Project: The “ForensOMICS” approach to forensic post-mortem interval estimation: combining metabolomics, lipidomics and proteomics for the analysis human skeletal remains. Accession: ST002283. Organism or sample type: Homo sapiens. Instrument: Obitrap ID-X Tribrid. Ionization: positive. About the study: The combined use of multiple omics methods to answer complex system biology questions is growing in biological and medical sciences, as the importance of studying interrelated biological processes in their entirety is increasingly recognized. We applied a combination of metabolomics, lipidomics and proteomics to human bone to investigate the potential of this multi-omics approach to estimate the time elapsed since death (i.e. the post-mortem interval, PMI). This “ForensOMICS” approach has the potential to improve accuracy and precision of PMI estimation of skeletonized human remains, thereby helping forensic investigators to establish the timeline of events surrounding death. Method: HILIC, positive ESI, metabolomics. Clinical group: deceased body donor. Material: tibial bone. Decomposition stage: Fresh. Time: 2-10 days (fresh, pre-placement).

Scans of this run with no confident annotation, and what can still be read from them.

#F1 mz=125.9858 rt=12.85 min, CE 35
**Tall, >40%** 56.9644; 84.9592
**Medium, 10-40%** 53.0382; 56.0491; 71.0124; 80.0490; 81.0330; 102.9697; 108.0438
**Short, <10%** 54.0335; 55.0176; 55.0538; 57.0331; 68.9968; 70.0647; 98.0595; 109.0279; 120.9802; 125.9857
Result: Probably not a sample metabolite as such: calcium adduct ion, CaC3H4NO2+. The spectrum may be mixed.

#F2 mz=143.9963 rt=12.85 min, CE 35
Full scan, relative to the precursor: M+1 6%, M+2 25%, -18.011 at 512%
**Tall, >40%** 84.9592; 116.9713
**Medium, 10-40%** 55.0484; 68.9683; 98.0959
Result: Reads as inorganic or metal-containing ion.

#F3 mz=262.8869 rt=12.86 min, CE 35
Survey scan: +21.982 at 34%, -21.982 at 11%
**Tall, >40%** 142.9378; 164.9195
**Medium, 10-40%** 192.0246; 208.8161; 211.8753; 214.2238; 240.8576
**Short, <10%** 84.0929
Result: Reads as inorganic or metal-containing ion. This scan alone may not settle the call.

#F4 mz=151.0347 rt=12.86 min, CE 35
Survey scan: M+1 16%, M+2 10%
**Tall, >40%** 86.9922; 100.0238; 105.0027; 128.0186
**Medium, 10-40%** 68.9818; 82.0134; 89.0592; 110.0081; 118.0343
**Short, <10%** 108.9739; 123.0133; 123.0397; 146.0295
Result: Probably not a sample metabolite as such: magnesium adduct ion, MgC5H7N2O2+.

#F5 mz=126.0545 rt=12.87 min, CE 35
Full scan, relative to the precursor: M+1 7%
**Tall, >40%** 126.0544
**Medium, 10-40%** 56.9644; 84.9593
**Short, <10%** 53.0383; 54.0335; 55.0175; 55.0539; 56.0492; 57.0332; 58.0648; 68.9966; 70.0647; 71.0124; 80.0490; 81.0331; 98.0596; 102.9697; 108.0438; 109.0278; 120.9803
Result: Ion C6H8NO2+, likely [M+H]+ of C6H7NO2; structure open.

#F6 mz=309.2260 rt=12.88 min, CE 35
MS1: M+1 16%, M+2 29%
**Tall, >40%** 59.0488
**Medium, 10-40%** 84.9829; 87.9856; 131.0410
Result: Tentatively PPG (5), CC(O)COC(C)COC(C)COC(C)COC(C)CO (C15H32O6, [M+H]+). Class: Organooxygen compounds.
Peaks:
  59.0488 C3H7O+
Possible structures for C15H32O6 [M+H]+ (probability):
  58% PPG (5), CC(O)COC(C)COC(C)COC(C)COC(C)CO
  4% CC(O)COCC(C)OC(C)COCC(C)OC(C)CO
  3% CC(O)COCC(C)OC(C)(C)OC(C)COCC(C)O
  35% none of these

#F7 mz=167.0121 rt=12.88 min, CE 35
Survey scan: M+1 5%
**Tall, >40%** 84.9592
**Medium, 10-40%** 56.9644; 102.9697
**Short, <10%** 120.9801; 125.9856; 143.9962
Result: Reads as inorganic or metal-containing ion.

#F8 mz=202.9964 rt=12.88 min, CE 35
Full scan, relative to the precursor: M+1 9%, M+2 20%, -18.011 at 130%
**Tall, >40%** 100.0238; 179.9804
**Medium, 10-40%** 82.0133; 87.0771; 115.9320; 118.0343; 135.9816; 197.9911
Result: Probably not a sample metabolite as such: magnesium adduct ion, MgC4H7N2O4S+.

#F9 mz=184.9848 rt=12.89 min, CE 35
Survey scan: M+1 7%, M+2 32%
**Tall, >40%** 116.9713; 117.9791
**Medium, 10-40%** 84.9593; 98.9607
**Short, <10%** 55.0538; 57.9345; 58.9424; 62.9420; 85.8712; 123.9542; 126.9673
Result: Reads as inorganic or metal-containing ion.

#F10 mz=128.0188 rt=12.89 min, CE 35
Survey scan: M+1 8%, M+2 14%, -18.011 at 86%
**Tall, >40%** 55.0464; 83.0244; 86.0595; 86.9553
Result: Probably not a sample metabolite as such: magnesium adduct ion, MgC3H6NO3+. This scan alone may not settle the call.

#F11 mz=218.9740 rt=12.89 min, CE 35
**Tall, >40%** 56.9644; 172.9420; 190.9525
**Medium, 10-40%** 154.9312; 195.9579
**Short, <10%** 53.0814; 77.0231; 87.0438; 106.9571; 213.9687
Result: Reads as inorganic or metal-containing ion.

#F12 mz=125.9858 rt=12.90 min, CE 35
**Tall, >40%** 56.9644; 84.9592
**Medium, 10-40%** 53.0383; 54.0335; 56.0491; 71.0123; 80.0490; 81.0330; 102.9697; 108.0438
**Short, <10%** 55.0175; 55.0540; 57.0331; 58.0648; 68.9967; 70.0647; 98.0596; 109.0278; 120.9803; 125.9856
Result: Probably not a sample metabolite as such: calcium adduct ion, CaC3H4NO2+. The spectrum may be mixed.

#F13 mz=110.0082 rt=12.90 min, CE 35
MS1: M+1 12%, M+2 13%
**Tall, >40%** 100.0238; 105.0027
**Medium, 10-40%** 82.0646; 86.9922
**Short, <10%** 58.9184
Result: Probably not a sample metabolite as such: magnesium adduct ion, MgC3H4NO2+.

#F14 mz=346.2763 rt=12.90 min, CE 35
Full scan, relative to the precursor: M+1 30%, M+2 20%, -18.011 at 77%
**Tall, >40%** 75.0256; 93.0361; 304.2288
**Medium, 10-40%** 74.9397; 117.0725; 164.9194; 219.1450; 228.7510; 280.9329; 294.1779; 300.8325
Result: Losses from the precursor: C3H6 to 304.2288. Ranked ion formulas (unconfirmed): C19H40NO2S+ (score 0.12, explains 53%).

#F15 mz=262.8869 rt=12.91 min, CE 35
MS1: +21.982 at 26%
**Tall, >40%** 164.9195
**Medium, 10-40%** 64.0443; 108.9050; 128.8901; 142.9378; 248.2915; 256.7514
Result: Reads as inorganic or metal-containing ion.

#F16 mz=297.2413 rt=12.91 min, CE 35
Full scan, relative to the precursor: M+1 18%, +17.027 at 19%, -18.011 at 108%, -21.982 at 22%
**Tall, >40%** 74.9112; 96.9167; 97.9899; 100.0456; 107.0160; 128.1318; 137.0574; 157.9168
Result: Ion formula C18H33O3+; adduct and structure open. This scan alone may not settle the call. Much of the strong signal is not assigned to this ion.

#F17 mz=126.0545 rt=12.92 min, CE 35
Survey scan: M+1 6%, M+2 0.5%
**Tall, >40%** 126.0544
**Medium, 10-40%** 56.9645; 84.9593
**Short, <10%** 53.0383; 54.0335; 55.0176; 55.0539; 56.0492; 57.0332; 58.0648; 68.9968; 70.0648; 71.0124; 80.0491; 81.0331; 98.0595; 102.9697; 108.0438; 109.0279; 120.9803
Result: Ion C6H8NO2+, likely [M+H]+ of C6H7NO2; structure open.

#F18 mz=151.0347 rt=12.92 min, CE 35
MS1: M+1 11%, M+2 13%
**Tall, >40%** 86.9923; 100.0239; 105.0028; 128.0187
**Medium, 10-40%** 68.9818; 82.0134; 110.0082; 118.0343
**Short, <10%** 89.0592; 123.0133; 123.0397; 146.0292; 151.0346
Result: Probably not a sample metabolite as such: magnesium adduct ion, MgC5H7N2O2+.

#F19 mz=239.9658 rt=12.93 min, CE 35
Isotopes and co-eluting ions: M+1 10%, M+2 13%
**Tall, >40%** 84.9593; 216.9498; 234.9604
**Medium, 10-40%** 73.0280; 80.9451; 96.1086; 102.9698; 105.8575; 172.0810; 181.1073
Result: Reads as inorganic or metal-containing ion.

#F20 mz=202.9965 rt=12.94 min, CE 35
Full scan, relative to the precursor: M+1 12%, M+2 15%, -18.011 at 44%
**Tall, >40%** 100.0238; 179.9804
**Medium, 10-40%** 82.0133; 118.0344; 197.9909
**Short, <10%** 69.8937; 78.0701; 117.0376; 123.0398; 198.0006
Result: Probably not a sample metabolite as such: magnesium adduct ion, MgC4H7N2O4S+.

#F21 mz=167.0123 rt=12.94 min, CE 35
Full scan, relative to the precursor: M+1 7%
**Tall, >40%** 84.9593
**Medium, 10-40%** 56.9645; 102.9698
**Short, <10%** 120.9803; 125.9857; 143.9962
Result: Reads as inorganic or metal-containing ion.

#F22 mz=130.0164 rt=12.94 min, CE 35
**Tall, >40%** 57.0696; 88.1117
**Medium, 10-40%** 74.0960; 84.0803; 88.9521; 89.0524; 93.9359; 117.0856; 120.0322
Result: Unknown. The spectrum may be mixed.
